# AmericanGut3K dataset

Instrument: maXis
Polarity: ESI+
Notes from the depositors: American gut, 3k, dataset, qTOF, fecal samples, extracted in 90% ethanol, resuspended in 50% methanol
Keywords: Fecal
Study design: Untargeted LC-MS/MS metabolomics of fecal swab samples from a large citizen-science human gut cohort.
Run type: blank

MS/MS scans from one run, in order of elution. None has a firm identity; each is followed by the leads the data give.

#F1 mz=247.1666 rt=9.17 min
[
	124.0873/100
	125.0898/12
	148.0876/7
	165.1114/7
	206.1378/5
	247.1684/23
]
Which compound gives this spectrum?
Best ion formula, uncertain: C12H19N6+. A better scan would help confirm this. (p = 0.90).
Peak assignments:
m/z 124.0873 C6H10N3+ loss of C6H9N3
m/z 148.0876 C8H10N3+ loss of C4H9N3
m/z 247.1684 C12H19N6+ precursor

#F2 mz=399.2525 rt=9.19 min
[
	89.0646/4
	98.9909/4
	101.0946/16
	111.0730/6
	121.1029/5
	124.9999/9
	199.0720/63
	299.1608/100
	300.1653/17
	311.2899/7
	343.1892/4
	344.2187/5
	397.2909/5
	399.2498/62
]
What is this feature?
[M+H]+ of C18H39O7P, probably Tri(butoxyethyl)phosphate, CCCCOCCOP(=O)(OCCOCCCC)OCCOCCCC. Class: Organic phosphoric acids and derivatives. A better scan would help confirm this. (p = 0.89).
Candidates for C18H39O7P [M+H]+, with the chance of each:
Tri(butoxyethyl)phosphate, CCCCOCCOP(=O)(OCCOCCCC)OCCOCCCC 0.89
not listed 0.11
Peak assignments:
m/z 124.9999 C2H6O4P+
m/z 199.0720 C6H16O5P+
m/z 299.1608 C12H28O6P+ loss of C6H12O
m/z 343.1892 C14H32O7P+ loss of C4H8
m/z 399.2498 C18H40O7P+ precursor

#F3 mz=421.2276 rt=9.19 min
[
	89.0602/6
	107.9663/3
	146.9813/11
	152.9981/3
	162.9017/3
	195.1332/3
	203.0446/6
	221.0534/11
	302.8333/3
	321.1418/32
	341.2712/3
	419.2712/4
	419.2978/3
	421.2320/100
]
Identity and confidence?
Fragments with one fitting formula: 89.0602 C4H9O2+. Often a marker: 89.0602 (polyethylene glycol unit); isomers are possible.

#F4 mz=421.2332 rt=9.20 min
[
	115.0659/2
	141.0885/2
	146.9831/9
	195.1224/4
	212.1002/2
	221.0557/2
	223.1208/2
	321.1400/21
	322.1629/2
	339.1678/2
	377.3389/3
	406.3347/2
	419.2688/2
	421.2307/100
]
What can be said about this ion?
Best ion formula, uncertain: C18H39NaO7P+. A better scan would help confirm this.

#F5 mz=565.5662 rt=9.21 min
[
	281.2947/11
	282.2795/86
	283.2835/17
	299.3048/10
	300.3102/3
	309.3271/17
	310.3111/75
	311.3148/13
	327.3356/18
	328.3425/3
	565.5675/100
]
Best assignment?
Likely N-[2-(hexadecanoylamino)ethyl]octadecanamide, CCCCCCCCCCCCCCCCCC(=O)NCCNC(=O)CCCCCCCCCCCCCCC or a close isomer (C36H72N2O2, [M+H]+). Class: Fatty Acyls. (p = 0.73).
Candidates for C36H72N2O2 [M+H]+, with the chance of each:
N-[2-(hexadecanoylamino)ethyl]octadecanamide, CCCCCCCCCCCCCCCCCC(=O)NCCNC(=O)CCCCCCCCCCCCCCC 0.73
not listed 0.27
Peak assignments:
m/z 281.2947 C18H37N2+
m/z 282.2795 C18H36NO+
m/z 299.3048 C18H39N2O+
m/z 309.3271 C20H41N2+
m/z 310.3111 C20H40NO+
m/z 327.3356 C20H43N2O+
m/z 565.5675 C36H73N2O2+ precursor

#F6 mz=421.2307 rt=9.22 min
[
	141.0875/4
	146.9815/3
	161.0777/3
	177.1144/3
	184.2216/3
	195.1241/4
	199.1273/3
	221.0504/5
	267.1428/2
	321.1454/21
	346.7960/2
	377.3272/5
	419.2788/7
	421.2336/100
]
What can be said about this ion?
Best ion formula, uncertain: C18H39NaO7P+.

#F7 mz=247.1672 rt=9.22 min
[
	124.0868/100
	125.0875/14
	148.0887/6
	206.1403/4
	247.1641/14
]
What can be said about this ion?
Composition C12H19N6+; not identified further. A better scan would help confirm this. (p = 0.96).
Peak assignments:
m/z 124.0868 C6H10N3+ loss of C6H9N3
m/z 206.1403 C10H16N5+ loss of C2H3N
m/z 247.1641 C12H19N6+ precursor

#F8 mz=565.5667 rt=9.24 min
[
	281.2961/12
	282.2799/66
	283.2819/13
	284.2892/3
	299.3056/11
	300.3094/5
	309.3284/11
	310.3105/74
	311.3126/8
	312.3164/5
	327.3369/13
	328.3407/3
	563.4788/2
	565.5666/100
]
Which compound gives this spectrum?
Likely N-[2-(hexadecanoylamino)ethyl]octadecanamide, CCCCCCCCCCCCCCCCCC(=O)NCCNC(=O)CCCCCCCCCCCCCCC or a close isomer (C36H72N2O2, [M+H]+). Class: Fatty Acyls. A better scan would help confirm this. (p = 0.74).
Candidates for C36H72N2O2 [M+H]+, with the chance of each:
N-[2-(hexadecanoylamino)ethyl]octadecanamide, CCCCCCCCCCCCCCCCCC(=O)NCCNC(=O)CCCCCCCCCCCCCCC 0.74
not listed 0.26
Peak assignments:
m/z 281.2961 C18H37N2+
m/z 282.2799 C18H36NO+
m/z 299.3056 C18H39N2O+
m/z 310.3105 C20H40NO+
m/z 327.3369 C20H43N2O+
m/z 565.5666 C36H73N2O2+ precursor

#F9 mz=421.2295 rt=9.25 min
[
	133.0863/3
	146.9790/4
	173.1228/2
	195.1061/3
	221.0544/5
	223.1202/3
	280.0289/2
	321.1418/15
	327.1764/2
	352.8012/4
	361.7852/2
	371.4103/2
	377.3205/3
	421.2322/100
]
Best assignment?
Composition C18H39NaO7P+; not identified further. A better scan would help confirm this.

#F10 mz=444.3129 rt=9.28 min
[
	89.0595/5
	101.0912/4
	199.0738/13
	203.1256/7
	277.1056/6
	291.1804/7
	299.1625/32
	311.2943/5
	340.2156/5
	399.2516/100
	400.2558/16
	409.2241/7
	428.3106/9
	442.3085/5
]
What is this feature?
Ranked ion formulas (unconfirmed): C27H42NO4+ 0.14. Fragments with one fitting formula: 89.0595 C4H9O2+.

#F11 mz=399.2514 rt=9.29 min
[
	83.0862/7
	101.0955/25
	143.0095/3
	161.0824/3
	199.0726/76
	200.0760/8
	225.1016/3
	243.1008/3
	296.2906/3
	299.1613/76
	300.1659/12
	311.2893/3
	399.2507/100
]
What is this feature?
[M+H]+ of C18H39O7P, probably Tri(butoxyethyl)phosphate, CCCCOCCOP(=O)(OCCOCCCC)OCCOCCCC. Class: Organic phosphoric acids and derivatives. (p = 0.89).
Candidates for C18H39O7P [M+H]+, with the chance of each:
Tri(butoxyethyl)phosphate, CCCCOCCOP(=O)(OCCOCCCC)OCCOCCCC 0.89
tris[2-(2-methylpropoxy)ethyl] phosphate, CC(C)COCCOP(=O)(OCCOCC(C)C)OCCOCC(C)C 0.03
not listed 0.08
Peak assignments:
m/z 83.0862 C6H11+
m/z 101.0955 C6H13O+
m/z 143.0095 C2H8O5P+
m/z 199.0726 C6H16O5P+
m/z 299.1613 C12H28O6P+ loss of C6H12O
m/z 399.2507 C18H40O7P+ precursor

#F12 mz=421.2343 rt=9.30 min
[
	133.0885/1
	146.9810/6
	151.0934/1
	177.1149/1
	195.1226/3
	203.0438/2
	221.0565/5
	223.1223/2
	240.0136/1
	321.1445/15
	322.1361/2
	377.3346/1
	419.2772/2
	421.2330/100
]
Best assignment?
Tentatively Tri(butoxyethyl)phosphate, CCCCOCCOP(=O)(OCCOCCCC)OCCOCCCC (C18H39O7P, [M+Na]+). Class: Organic phosphoric acids and derivatives. (p = 0.58).
Candidates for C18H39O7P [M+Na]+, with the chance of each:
Tri(butoxyethyl)phosphate, CCCCOCCOP(=O)(OCCOCCCC)OCCOCCCC 0.63
not listed 0.37
Peak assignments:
m/z 146.9810 C2H5NaO4P+
m/z 203.0438 C6H13NaO4P+
m/z 321.1445 C12H27NaO6P+ loss of C6H12O
m/z 421.2330 C18H39NaO7P+ precursor

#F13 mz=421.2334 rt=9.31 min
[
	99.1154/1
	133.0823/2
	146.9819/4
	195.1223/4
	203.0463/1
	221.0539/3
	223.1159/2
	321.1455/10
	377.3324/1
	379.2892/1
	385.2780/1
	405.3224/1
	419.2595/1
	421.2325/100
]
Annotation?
Composition C18H39NaO7P+; not identified further.

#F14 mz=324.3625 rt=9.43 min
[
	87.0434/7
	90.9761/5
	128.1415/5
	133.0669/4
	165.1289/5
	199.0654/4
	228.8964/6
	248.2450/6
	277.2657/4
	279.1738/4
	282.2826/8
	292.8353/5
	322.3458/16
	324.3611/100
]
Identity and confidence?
Best ion formula, uncertain: C22H46N+.

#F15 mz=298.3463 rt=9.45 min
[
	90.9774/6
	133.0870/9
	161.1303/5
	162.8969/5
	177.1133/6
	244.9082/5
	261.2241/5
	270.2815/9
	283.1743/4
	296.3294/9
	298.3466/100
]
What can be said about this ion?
Best ion formula, uncertain: C20H44N+.
